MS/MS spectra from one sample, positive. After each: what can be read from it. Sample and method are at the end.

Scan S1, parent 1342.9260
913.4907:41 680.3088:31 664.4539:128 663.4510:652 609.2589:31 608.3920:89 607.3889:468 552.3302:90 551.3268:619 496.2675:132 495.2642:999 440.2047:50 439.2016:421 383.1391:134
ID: Tentative composition C84H130NO8P2+. This ion alone may not settle the call. Much of the strong signal is not assigned to this ion. Eluted at 11.5 min.

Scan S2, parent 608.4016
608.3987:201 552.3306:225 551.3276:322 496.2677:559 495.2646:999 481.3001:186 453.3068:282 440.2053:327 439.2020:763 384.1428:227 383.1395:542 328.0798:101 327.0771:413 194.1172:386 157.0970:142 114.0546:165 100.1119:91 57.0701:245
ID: Tentative composition C31H54N5O7+. A better scan would help confirm this. Eluted at 11.5 min.

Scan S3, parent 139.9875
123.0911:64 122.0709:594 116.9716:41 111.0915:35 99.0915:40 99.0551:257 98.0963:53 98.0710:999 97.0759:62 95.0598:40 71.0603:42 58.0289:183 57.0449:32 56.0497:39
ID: Formula: undetermined. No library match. Eluted at 11.5 min.

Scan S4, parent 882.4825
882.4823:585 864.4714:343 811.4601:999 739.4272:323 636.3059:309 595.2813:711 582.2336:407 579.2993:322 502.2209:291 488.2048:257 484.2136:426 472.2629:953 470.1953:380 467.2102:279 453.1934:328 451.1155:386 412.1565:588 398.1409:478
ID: Mass differences fit H2O to 864.4714. Formula: undetermined. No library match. Eluted at 11.5 min.

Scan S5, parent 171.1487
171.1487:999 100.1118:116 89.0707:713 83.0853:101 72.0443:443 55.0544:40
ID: C9H19N2O+; most likely C9H18N2O as [M+H]+. No structure assigned. Confidence 0.89. Eluted at 11.5 min.
Peaks:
- m/z 171.1487 C9H19N2O+ precursor
- m/z 100.1118 C6H14N+ (loss of C3H5NO)
- m/z 89.0707 C3H9N2O+ (loss of C6H10)
- m/z 83.0853 C6H11+ (loss of C3H8N2O)
- m/z 72.0443 C3H6NO+ (loss of C6H13N)
- m/z 55.0544 C4H7+
Ranked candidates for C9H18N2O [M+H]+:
- 3-Cyclohexyl-1,1-dimethylurea, CN(C)C(=O)NC1CCCCC1: 28%
- something else: 72%

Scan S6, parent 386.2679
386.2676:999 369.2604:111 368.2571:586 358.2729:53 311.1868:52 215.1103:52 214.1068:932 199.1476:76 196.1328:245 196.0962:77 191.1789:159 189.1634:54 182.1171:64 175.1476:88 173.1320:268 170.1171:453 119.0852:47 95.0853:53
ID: C24H36NO3+; most likely C24H35NO3 as [M+H]+. No structure assigned. Confidence 0.92. Eluted at 11.6 min.
Peaks:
- m/z 386.2676 C24H36NO3+ precursor
- m/z 368.2571 C24H34NO2+ (loss of H2O)
- m/z 358.2729 C23H36NO2+ (loss of CO)
- m/z 199.1476 C15H19+
- m/z 196.1328 C11H18NO2+
- m/z 196.0962 C10H14NO3+
- m/z 191.1789 C14H23+
- m/z 189.1634 C14H21+
- m/z 182.1171 C10H16NO2+
- m/z 175.1476 C13H19+
- m/z 173.1320 C13H17+
- m/z 170.1171 C9H16NO2+
- m/z 119.0852 C9H11+
- m/z 95.0853 C7H11+

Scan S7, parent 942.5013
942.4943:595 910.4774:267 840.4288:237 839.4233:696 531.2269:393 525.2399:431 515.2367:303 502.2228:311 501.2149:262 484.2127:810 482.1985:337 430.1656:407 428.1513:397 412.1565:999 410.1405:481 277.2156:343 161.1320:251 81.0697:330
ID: Mass differences fit CH4O to 910.4774. By mass alone: 161.1320 C12H17+, 81.0697 C6H9+. Formula: undetermined. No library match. Eluted at 11.6 min.

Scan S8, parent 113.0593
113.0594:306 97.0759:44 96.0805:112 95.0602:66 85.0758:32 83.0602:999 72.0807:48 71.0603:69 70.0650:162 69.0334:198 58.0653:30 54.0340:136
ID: By mass alone: 83.0602 C4H7N2+, 71.0603 C3H7N2+, 69.0334 C4H5O+, 54.0340 C3H4N+. Formula: undetermined. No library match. Eluted at 11.6 min.

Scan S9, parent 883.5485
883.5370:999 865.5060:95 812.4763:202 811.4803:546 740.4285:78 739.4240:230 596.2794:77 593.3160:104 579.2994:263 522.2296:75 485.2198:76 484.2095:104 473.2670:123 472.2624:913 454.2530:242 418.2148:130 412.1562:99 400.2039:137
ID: Formula: undetermined. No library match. Eluted at 11.6 min.

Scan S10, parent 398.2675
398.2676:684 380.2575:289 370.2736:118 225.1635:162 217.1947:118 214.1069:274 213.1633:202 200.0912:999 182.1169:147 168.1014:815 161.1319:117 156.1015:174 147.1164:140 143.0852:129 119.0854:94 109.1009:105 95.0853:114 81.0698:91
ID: Tentative composition C25H36NO3+. Confidence 0.59. Eluted at 11.6 min.
Peaks:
- m/z 398.2676 C25H36NO3+ precursor
- m/z 380.2575 C25H34NO2+ (loss of H2O)
- m/z 370.2736 C24H36NO2+ (loss of CO)
- m/z 225.1635 C17H21+
- m/z 217.1947 C16H25+
- m/z 213.1633 C16H21+
- m/z 182.1169 C10H16NO2+
- m/z 168.1014 C9H14NO2+
- m/z 161.1319 C12H17+
- m/z 156.1015 C8H14NO2+
- m/z 147.1164 C11H15+
- m/z 143.0852 C11H11+
- m/z 119.0854 C9H11+
- m/z 109.1009 C8H13+
- m/z 95.0853 C7H11+
- m/z 81.0698 C6H9+
Ranked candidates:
- CC1CC(C)C2C(C=CC(C3(C)OC3C)C2C(=O)C2=C(O)C(C(C)C)N(C)C2=O)C1 as [M+H-H2O]+: 14%
- CC=C(C)C1C(C)=CC2C=CCC(C)C2C1C(O)=C1C(=O)C(C(C)C)N(C)C1=O as [M+H]+ (in silico): 4%
- something else: 82%

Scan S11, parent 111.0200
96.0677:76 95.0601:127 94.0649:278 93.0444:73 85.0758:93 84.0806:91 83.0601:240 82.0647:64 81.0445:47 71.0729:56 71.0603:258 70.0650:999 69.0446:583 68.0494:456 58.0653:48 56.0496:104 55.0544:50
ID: Formula: undetermined. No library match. Eluted at 11.6 min.

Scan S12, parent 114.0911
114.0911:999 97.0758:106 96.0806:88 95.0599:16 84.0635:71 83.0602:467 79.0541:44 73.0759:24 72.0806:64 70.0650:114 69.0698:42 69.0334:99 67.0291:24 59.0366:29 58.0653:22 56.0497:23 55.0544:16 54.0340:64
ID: C6H12NO+; most likely C6H11NO as [M+H]+. No structure assigned. Eluted at 11.6 min.

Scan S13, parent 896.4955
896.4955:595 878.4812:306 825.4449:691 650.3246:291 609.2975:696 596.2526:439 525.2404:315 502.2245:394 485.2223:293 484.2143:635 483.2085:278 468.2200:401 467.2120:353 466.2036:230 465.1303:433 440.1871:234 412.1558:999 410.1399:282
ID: Formula: undetermined. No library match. Eluted at 11.6 min.

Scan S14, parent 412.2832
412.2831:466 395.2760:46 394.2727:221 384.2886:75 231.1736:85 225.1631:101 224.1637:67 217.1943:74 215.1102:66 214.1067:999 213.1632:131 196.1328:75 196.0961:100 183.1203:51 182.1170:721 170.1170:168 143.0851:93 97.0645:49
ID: The ion is C26H38NO3+. Likely class: Prenol lipids. Confidence 0.99. Eluted at 11.6 min.
Peaks:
- m/z 412.2831 C26H38NO3+ precursor
- m/z 394.2727 C26H36NO2+ (loss of H2O)
- m/z 384.2886 C25H38NO2+ (loss of CO)
- m/z 231.1736 C16H23O+
- m/z 225.1631 C17H21+
- m/z 224.1637 C13H22NO2+
- m/z 217.1943 C16H25+
- m/z 213.1632 C16H21+
- m/z 196.1328 C11H18NO2+
- m/z 196.0961 C10H14NO3+
- m/z 182.1170 C10H16NO2+
- m/z 170.1170 C9H16NO2+
- m/z 143.0851 C11H11+
- m/z 97.0645 C6H9O+

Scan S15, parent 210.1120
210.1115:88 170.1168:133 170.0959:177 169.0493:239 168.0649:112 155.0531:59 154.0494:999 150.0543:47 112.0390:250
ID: C11H16NO3+; most likely C11H15NO3 as [M+H]+. No structure assigned. Confidence 0.86. Eluted at 11.7 min.
Peaks:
- m/z 210.1115 C11H16NO3+ precursor
- m/z 168.0649 C8H10NO3+ (loss of C3H6)
- m/z 154.0494 C7H8NO3+ (loss of C4H8)
- m/z 150.0543 C8H8NO2+ (loss of C3H8O)
- m/z 112.0390 C5H6NO2+ (loss of C6H10O)

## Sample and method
Species: Alternaria
Acquired on: Q Exactive
Time: 3 weeks
Extract: ethyl acetate
Method: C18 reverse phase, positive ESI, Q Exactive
Material: fungal culture extract
Study: Chemical and Genetic Fungal Diversity
